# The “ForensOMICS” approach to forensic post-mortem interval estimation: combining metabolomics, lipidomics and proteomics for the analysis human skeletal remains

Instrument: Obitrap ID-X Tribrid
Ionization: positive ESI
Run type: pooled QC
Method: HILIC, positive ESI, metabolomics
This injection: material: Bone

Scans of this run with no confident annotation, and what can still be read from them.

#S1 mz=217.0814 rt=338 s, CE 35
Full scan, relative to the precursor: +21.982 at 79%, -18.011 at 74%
m/z 53.9789 / 47, 55.0540 / 62 <C4H7+ (C4H6N2O5 lost)>, 76.0390 / 52 <C2H6NO2+ (C6H7NO3 lost)>, 97.8931 / 48, 98.0597 / 100 <C5H8NO+ (C3H5NO4 lost)>, 127.0862 / 75 <C6H11N2O+ (C2H2O4 lost)>, 128.1525 / 40, 141.9391 / 46, 155.0702 / 69.
Call: The ion is C8H13N2O5+. A better scan would help confirm this.

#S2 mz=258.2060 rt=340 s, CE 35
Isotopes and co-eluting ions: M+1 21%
m/z 85.0934 / 17, 112.0502 / 56, 119.1247 / 19, 120.0016 / 19, 128.0701 / 23 <C6H10NO2+ (C8H18O lost)>, 161.1355 / 22, 180.1742 / 100 <C12H22N+ (C2H6O3 lost)>, 221.9621 / 20, 240.1951 / 40 <C14H26NO2+ (H2O lost)>, 258.2061 / 86 <C14H28NO3+ (precursor)>.
Call: Tentatively the lipid Cer 14:1;O2 (C14H27NO3, [M+H]+).

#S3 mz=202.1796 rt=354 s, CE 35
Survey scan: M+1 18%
m/z 62.0598 / 25 <C2H8NO+ (C9H16O lost)>, 84.0805 / 15 <C5H10N+ (C6H14O2 lost)>, 85.0645 / 15 <C5H9O+ (C6H15NO lost)>, 102.0910 / 79 <C5H12NO+ (C6H12O lost)>, 117.0613 / 8, 126.1052 / 7, 162.0942 / 7, 171.8466 / 9, 195.9124 / 7, 202.1797 / 100 <C11H24NO2+ (precursor)>.
Call: [M+H]+ of C11H23NO2; best candidate, uncertain: 4-Hydroxy-1-(2-hydroxyethyl)-2,2,6,6-tetramethylpiperidine, CC1(C)CC(O)CC(C)(C)N1CCO.
Ranked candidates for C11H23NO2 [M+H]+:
  4-Hydroxy-1-(2-hydroxyethyl)-2,2,6,6-tetramethylpiperidine, CC1(C)CC(O)CC(C)(C)N1CCO (0.66)
  1-(2-hydroxyethyl)-2,2,5,6-tetramethylpiperidin-4-ol, CC1C(O)CC(C)(C)N(CCO)C1C (0.04)
  other (0.30)

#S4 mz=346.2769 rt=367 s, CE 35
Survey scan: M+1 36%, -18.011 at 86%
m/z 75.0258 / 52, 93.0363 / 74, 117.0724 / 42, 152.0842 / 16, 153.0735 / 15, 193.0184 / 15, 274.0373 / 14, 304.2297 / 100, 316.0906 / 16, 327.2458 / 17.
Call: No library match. Ranked ion formulas (unconfirmed): C19H40NO2S+ 0.11. Mass differences fit C3H6 to 304.2297.

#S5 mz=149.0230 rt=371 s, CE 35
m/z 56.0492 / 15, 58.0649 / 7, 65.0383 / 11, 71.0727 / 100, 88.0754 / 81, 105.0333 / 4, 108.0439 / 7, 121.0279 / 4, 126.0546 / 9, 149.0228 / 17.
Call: Tentative composition C8H5O3+. Some main peaks are unassigned, so the spectrum may be mixed. The spectrum may be mixed.

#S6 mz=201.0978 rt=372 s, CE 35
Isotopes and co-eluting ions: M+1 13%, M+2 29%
m/z 55.0540 / 35 <C4H7+ (C3H6N4O3 lost)>, 70.0649 / 46 <C4H8N+ (C3H5N3O3 lost)>, 113.9632 / 32, 142.0495 / 83 <C6H8NO3+ (CH5N3 lost)>, 201.0976 / 100 <C7H13N4O3+ (precursor)>.
Call: The ion is C7H13N4O3+. A better scan would help confirm this.

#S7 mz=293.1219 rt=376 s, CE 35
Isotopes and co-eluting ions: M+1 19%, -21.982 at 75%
m/z 85.9585 / 8, 161.0099 / 9, 248.1003 / 13 <C10H15N3NaO3+ (CH3NO lost)>, 293.1215 / 100 <C11H18N4NaO4+ (precursor)>.
Call: C11H18N4NaO4+; most likely C11H18N4O4 as [M+Na]+. No structure assigned. This ion alone may not settle the call.

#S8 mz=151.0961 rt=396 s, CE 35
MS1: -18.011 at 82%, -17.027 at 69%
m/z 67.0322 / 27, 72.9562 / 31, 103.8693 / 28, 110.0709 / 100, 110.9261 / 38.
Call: Tentative composition C6H15O4+. Some main peaks are unassigned, so the spectrum may be mixed.

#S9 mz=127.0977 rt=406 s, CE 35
m/z 68.0492 / 14 <C4H6N+ (CH5N3 lost)>, 70.0645 / 4, 70.0882 / 4, 83.0600 / 4, 85.0757 / 100 <C4H9N2+ (CH2N2 lost)>, 110.0709 / 11 <C5H8N3+ (NH3 lost)>, 127.0974 / 30 <C5H11N4+ (precursor)>.
Call: C5H11N4+; most likely C5H10N4 as [M+H]+. No structure assigned. The spectrum may be mixed.
Ranked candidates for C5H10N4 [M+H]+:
  2-(3-cyanopropyl)guanidine, N#CCCCN=C(N)N (0.31)
  5,6-dihydro-1H-pyridazine-2-carboximidamide, N=C(N)N1C=CCCN1 (0.04)
  other (0.65)

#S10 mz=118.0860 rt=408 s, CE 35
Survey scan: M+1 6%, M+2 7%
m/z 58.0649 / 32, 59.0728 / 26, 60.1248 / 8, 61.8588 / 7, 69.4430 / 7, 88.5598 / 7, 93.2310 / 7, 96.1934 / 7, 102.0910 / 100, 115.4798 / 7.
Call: The ion is C5H12NO2+.

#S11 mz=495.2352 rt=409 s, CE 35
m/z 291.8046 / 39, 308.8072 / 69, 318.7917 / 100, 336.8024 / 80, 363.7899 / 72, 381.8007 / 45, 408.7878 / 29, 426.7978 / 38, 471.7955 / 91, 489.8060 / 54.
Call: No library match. No confident formula. The spectrum may be mixed.

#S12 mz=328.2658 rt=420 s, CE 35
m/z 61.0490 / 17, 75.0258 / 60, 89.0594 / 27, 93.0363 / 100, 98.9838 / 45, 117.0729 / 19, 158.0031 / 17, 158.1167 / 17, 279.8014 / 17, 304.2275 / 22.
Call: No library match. No confident formula. The spectrum may be mixed.

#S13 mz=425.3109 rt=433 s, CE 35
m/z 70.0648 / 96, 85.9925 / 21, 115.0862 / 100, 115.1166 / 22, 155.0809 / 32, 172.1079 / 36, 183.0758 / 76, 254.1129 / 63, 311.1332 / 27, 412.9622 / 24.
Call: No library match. Ranked ion formulas (unconfirmed): C22H41N4O4+ 0.17. The spectrum may be mixed.

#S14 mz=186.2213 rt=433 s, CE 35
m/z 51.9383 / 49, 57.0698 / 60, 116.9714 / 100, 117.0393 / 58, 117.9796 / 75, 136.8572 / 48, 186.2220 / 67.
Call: Tentative composition C12H28N+. Some main peaks are unassigned, so the spectrum may be mixed.

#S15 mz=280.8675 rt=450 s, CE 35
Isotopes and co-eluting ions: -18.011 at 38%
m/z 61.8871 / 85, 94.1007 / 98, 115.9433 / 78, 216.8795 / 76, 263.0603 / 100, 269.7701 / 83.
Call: Likely inorganic or metal-containing ion.

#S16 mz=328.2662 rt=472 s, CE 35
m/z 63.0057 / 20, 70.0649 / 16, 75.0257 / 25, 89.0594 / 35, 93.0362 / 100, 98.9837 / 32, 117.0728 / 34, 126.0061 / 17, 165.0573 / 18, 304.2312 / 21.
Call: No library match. No confident formula. The spectrum may be mixed.

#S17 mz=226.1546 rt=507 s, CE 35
m/z 70.0649 / 49 <C4H8N+ (C7H12N2O2 lost)>, 125.0706 / 61 <C6H9N2O+ (C5H11NO lost)>, 154.0731 / 20 <C7H10N2O2+•>, 209.1281 / 100 <C11H17N2O2+ (NH3 lost)>, 226.1549 / 37 <C11H20N3O2+ (precursor)>.
Call: C11H20N3O2+; most likely C11H19N3O2 as [M+H]+. No structure assigned.
Ranked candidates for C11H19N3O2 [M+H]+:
  NCCCCC1NC(=O)C2CCCN2C1=O (0.30)
  other (0.70)

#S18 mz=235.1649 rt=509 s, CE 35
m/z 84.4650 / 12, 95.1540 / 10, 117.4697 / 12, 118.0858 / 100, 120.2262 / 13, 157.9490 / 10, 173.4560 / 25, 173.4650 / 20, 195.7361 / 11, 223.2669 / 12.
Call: Tentative composition C10H23N2O4+. Some main peaks are unassigned, so the spectrum may be mixed.

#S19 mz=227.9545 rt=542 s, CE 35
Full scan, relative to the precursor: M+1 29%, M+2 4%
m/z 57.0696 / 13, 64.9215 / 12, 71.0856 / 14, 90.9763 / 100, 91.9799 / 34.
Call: Likely inorganic or metal-containing ion. A better scan would help confirm this.

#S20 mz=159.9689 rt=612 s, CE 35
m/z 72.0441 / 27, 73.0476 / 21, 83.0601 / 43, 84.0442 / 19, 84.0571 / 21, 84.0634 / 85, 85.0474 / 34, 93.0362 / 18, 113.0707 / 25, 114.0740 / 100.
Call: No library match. No confident formula. The spectrum may be mixed.

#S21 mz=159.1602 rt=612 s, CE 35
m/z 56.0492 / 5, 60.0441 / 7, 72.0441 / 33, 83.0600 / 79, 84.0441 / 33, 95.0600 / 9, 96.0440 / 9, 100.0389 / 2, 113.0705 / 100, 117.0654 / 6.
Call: The ion is C7H19N4+. A better scan would help confirm this. The spectrum may be mixed.

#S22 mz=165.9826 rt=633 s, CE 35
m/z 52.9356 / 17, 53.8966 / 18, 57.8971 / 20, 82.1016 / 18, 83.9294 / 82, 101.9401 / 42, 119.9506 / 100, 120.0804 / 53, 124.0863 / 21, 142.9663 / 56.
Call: Likely inorganic or metal-containing ion. The spectrum may be mixed.

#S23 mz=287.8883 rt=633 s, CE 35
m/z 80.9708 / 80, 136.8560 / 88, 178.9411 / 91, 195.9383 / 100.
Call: Likely inorganic or metal-containing ion. The spectrum may be mixed.

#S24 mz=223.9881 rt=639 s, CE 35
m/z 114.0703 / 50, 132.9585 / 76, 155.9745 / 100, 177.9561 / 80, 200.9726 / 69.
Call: Likely inorganic or metal-containing ion.

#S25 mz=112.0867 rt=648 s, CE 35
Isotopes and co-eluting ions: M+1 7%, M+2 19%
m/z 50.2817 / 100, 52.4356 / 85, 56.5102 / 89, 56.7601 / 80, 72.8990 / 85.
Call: The ion is C5H10N3+. A better scan would help confirm this. Some main peaks are unassigned, so the spectrum may be mixed.

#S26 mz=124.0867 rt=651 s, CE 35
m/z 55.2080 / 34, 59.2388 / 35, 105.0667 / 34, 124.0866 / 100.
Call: The ion is C6H10N3+. A better scan would help confirm this. The spectrum may be mixed.

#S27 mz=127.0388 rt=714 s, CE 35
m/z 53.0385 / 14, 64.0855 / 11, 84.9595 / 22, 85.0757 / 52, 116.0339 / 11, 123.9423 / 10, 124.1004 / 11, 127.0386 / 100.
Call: Tentative composition C6H7O3+. The spectrum may be mixed.

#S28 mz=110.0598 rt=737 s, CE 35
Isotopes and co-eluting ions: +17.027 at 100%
m/z 65.0385 / 17 <C5H5+ (CH3NO lost)>, 67.0415 / 12, 82.0650 / 10 <C5H8N+ (CO lost)>, 104.0950 / 10, 110.0597 / 100 <C6H8NO+ (precursor)>.
Call: C6H8NO+; most likely C6H7NO as [M+H]+. No structure assigned.
Ranked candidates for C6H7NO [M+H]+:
  6-Methyl-3-hydroxypyridine, Cc1ccc(O)cn1 (0.14)
  3-Aminophenol, Nc1cccc(O)c1 (0.10)
  6-azabicyclo[3.2.0]hept-2-en-7-one, O=C1NC2CC=CC12 (0.08)
  other (0.68)

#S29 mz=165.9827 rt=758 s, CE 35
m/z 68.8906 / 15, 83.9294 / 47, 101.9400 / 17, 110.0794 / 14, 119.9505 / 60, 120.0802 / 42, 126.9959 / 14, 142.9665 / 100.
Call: Likely inorganic or metal-containing ion. The spectrum may be mixed.

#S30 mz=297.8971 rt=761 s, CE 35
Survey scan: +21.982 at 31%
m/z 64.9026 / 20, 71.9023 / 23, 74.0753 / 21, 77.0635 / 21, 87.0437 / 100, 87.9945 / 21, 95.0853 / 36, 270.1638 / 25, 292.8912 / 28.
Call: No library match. No confident formula.

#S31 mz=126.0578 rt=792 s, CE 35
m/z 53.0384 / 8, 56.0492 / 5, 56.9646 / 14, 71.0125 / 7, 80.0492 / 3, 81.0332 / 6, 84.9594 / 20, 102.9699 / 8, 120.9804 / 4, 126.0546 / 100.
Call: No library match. No confident formula. The spectrum may be mixed.

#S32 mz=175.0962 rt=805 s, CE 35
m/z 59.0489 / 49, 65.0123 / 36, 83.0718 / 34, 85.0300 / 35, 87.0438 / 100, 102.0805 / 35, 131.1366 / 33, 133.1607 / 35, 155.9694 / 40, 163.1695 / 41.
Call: Tentative composition C8H15O4+. Some main peaks are unassigned, so the spectrum may be mixed.

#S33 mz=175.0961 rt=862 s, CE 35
m/z 54.9691 / 28, 87.0437 / 100 <C4H7O2+ (C4H8O2 lost)>, 95.9771 / 27, 171.0204 / 24.
Call: Tentative composition C8H15O4+.

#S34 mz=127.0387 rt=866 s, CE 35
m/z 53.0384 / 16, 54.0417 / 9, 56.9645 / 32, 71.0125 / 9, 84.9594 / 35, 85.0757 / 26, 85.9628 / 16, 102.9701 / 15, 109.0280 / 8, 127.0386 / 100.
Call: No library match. No confident formula. Mass differences fit C2H2O3 to 53.0384. The spectrum may be mixed.

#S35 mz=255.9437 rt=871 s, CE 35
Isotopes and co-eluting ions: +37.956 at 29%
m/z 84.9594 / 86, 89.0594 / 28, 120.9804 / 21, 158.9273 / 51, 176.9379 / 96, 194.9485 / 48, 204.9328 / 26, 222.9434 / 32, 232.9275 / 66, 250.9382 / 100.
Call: Likely inorganic or metal-containing ion.
